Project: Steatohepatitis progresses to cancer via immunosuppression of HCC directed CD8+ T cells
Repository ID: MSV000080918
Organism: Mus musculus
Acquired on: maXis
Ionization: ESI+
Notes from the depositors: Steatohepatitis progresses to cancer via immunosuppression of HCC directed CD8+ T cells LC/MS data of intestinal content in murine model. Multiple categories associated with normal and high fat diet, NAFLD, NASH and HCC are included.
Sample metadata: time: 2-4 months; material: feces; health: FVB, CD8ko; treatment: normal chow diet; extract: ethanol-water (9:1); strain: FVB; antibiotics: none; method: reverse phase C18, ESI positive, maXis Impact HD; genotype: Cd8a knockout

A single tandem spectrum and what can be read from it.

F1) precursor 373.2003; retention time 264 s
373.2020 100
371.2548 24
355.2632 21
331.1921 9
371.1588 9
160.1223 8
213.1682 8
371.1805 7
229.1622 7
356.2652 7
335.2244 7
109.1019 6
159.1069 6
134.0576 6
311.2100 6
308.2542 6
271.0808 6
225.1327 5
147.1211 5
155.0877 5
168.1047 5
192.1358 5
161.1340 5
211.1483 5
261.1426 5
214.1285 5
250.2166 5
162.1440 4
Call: Tentative composition C20H30NaO5+. Another ion of the same compound would help confirm this.
